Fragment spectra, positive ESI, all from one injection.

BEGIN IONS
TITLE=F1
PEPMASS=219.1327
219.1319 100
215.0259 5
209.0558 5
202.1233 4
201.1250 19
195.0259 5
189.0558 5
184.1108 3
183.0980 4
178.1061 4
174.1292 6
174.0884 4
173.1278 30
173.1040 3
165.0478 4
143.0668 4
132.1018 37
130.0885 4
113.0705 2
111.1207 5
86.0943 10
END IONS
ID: Ion C9H19N2O4+, likely [M+H]+ of C9H18N2O4; structure open. Retention 0.9 min.

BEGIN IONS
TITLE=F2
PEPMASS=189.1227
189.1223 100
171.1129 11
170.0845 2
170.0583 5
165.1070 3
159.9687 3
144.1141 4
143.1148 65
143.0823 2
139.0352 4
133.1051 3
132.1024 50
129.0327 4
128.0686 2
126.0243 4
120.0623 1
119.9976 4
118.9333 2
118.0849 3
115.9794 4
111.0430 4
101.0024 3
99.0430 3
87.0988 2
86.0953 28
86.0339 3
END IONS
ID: The ion is C8H17N2O3+. A better scan would help confirm this. Retention 0.9 min.

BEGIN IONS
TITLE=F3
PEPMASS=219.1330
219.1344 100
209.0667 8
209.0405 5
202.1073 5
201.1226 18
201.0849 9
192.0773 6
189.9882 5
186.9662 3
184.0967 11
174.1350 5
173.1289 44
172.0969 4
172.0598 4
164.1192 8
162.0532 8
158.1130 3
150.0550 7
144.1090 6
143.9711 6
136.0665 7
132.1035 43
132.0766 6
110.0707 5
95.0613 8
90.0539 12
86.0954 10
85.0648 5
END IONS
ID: Losses from the precursor: NH3 to 202.1073, H2O to 201.1226, H2O + NH3 to 184.0967. By mass alone: 110.0707 C5H8N3+, 90.0539 C3H8NO2+, 86.0954 C5H12N+, 85.0648 C5H9O+. Possible markers: 86.0954 (leucine or isoleucine immonium). No confident formula. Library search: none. Retention 0.9 min.

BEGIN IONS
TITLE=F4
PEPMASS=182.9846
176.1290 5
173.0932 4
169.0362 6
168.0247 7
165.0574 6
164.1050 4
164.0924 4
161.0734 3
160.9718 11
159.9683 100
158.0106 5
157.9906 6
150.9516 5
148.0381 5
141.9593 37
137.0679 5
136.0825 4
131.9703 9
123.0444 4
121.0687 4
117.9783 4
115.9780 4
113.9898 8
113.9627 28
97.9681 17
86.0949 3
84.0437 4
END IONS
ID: Reads as inorganic or metal-containing ion. Confidence 0.80. Retention 0.9 min.

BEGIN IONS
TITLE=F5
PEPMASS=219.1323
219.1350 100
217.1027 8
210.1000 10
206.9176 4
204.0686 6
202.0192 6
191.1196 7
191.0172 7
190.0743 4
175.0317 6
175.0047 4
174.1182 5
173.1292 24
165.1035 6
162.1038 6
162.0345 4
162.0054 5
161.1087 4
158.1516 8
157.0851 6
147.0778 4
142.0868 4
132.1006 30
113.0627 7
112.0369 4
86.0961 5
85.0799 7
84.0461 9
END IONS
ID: By mass alone: 157.0851 C8H13O3+, 86.0961 C5H12N+. Possible markers: 86.0961 (leucine or isoleucine immonium). No confident formula. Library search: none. Retention 0.9 min.

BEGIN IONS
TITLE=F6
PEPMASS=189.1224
189.1223 100 precursor
186.9571 3
177.1164 5
173.0794 3
172.0369 3
171.1124 20 C8H15N2O2+ (H2O lost)
171.0732 4
159.9732 3
149.1210 2
148.1126 3
146.0287 4
144.1144 3
144.0819 3
143.1181 82 C7H15N2O+ (CH2O2 lost)
143.0967 5
138.0413 3
133.1080 2
132.1008 47 C6H14NO2+ (C2H3NO lost)
130.9613 4
127.9991 3
126.0913 4 C7H12NO+ (CH5NO2 lost)
118.0837 4
113.9594 3
96.0514 3
86.0959 28 C5H12N+
END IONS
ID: Likely Gly-Leu, CC(C)CC(NC(=O)CN)C(=O)O or a close isomer (C8H16N2O3, [M+H]+). Class: Carboxylic acids and derivatives. A better scan would help confirm this. Confidence 0.76. Retention 1.0 min.
Chance of each structure for C8H16N2O3 [M+H]+: 76% Gly-Leu, CC(C)CC(NC(=O)CN)C(=O)O | 3% Gly-Ile, CCC(C)C(NC(=O)CN)C(=O)O | 21% not listed

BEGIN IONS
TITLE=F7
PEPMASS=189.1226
189.1223 100 precursor
185.0417 5
183.0117 2
182.9422 3
171.1143 10
168.0715 5
167.0933 4
165.9732 2
162.9988 3
159.9675 9
149.1245 3
147.1142 4
144.1174 4
143.1163 61 C7H15N2O+ (CH2O2 lost)
142.0841 2
134.0979 3
133.1020 7
132.1021 54 C6H14NO2+ (C2H3NO lost)
130.0305 4
126.0535 3 C6H8NO2+ (C2H9NO lost)
120.0593 2
116.0686 3
86.0955 39 C5H12N+
END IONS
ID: The ion is C8H17N2O3+. Class: Carboxylic acids and derivatives. A better scan would help confirm this. Confidence 0.98. Retention 1.0 min.

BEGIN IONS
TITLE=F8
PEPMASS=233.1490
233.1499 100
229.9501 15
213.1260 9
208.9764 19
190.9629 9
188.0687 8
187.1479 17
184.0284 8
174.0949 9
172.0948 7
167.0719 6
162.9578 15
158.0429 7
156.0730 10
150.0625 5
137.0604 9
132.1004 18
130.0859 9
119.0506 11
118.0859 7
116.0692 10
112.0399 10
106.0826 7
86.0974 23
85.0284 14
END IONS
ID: By mass alone: 130.0859 C6H12NO2+, 118.0859 C5H12NO2+, 85.0284 C4H5O2+. No confident formula. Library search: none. Retention 1.0 min.

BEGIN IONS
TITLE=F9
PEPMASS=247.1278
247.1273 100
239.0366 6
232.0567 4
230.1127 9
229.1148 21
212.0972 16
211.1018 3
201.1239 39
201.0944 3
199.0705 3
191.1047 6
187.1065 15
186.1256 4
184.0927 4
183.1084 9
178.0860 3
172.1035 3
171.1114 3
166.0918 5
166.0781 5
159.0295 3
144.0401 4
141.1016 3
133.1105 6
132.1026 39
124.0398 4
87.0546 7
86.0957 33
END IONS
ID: Ion C10H19N2O5+, likely [M+H]+ of C10H18N2O5; structure open. Retention 1.0 min.

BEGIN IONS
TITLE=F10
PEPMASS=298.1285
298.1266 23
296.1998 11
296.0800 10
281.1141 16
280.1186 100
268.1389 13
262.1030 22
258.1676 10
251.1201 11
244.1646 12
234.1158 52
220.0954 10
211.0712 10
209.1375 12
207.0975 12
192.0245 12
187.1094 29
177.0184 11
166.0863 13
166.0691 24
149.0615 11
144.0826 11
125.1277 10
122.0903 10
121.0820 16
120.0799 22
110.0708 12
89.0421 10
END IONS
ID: Best ion formula, uncertain: C14H20NO6+. A better scan would help confirm this. Some main peaks are unassigned, so the spectrum may be mixed. Retention 1.0 min.

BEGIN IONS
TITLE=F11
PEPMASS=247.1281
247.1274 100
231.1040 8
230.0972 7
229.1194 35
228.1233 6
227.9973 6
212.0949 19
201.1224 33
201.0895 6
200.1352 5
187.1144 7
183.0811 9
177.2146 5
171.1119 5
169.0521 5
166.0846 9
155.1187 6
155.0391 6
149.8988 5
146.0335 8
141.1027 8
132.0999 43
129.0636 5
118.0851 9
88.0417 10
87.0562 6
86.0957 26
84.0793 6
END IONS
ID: The ion is C10H19N2O5+. Retention 1.0 min.

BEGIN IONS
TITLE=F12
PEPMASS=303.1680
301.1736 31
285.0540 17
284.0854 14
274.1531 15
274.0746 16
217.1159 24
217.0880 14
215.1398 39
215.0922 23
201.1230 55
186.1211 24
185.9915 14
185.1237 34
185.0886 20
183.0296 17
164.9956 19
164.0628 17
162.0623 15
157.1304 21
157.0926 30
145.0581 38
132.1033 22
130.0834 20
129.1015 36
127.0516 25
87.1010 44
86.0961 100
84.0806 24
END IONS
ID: By mass alone: 129.1015 C6H13N2O+, 86.0961 C5H12N+, 84.0806 C5H10N+. Possible markers: 86.0961 (leucine or isoleucine immonium), 84.0806 (lysine or pipecolate immonium). No confident formula. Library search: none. Retention 1.0 min.

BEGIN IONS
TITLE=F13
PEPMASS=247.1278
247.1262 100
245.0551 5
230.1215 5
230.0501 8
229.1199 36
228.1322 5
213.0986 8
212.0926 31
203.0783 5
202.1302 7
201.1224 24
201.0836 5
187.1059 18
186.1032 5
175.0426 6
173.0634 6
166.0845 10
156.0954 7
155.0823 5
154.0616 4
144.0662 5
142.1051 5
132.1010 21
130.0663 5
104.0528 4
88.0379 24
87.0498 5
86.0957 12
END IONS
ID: The ion is C10H19N2O5+. Retention 1.1 min.

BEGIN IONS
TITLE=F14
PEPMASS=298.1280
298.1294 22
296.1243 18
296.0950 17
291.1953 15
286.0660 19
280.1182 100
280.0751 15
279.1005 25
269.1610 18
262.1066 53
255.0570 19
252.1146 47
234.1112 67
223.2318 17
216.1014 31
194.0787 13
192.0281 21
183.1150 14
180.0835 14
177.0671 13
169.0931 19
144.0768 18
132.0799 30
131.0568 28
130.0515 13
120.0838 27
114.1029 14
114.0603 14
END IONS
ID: Best ion formula, uncertain: C14H20NO6+. Retention 1.1 min.

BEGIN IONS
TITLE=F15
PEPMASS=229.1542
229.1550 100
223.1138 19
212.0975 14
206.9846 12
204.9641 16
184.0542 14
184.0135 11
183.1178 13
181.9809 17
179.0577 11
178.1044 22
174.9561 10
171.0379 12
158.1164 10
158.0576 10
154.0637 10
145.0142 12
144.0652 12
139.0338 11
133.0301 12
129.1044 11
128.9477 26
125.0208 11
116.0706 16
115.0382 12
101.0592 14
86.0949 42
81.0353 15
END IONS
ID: Best ion formula, uncertain: C11H21N2O3+. A better scan would help confirm this. Some main peaks are unassigned, so the spectrum may be mixed. Retention 1.1 min.

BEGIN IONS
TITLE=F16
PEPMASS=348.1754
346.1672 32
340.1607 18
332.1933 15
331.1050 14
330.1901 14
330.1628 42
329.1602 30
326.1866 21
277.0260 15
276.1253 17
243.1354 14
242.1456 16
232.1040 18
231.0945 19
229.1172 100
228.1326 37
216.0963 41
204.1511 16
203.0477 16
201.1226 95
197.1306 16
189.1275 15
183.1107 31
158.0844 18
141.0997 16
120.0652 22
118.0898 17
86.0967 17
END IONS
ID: Best ion formula, uncertain: C14H26N3O7+. Retention 1.1 min.

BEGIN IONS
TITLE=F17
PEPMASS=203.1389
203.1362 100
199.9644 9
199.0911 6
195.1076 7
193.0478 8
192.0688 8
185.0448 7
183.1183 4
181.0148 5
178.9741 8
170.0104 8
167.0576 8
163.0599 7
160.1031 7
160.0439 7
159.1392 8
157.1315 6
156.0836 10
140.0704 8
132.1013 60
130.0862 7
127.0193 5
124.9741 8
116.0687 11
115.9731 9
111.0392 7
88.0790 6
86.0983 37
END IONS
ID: By mass alone: 132.1013 C6H14NO2+, 130.0862 C6H12NO2+. No confident formula. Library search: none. Retention 1.1 min.

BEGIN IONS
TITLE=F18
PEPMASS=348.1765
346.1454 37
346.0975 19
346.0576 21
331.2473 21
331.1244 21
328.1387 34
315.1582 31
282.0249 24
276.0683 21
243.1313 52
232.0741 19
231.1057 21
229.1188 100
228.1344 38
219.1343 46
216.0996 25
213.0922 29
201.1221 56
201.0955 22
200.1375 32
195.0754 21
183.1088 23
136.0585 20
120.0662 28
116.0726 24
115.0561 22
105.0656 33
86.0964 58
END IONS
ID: Best ion formula, uncertain: C14H26N3O7+. A better scan would help confirm this. Retention 1.1 min.

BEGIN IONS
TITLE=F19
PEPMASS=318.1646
318.1658 55 precursor
316.1900 56
316.1128 17
300.1633 27
297.1705 18
229.1183 24 C10H17N2O4+ (C3H7NO2 lost)
217.1141 53
215.1393 43
212.1122 22 C7H18NO6+
203.1411 17 C12H17N3+•
201.1227 75 C9H17N2O3+
201.0833 18
200.1357 25
197.1268 24 C10H17N2O2+
197.0864 22
187.0882 17
175.0906 17
173.1251 36
171.1117 41 C8H15N2O2+
158.0930 25
156.0802 27 C11H10N+
155.1172 20 C8H15N2O+
147.1100 19
143.1167 18 C7H15N2O+
141.0654 18 C6H9N2O2+
124.0411 18
110.0730 81
86.0960 100 C5H12N+
END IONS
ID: Best ion formula, uncertain: C13H24N3O6+. A better scan would help confirm this. Confidence 0.70. Retention 1.1 min.
Chance of each structure for C13H23N3O6 [M+H]+: 12% Leu-Asp-Ala, CC(C)CC(N)C(=O)NC(CC(=O)O)C(=O)NC(C)C(=O)O | 5% Leu-Glu-Gly, CC(C)CC(N)C(=O)NC(CCC(=O)O)C(=O)NCC(=O)O | 4% Asp-Ile-Ala, CCC(C)C(NC(=O)C(N)CC(=O)O)C(=O)NC(C)C(=O)O | 4% Ile-Asp-Ala, CCC(C)C(N)C(=O)NC(CC(=O)O)C(=O)NC(C)C(=O)O | 3% Asp-Leu-Ala, CC(C)CC(NC(=O)C(N)CC(=O)O)C(=O)NC(C)C(=O)O | 72% not listed

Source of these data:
Organism or sample type: Mus musculus
Mass spectrometer: maXis
Preparation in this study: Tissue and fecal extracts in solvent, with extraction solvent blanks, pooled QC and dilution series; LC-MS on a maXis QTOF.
Treatment: control with PIC
Material: feces
Title: CalTech murine model autism study
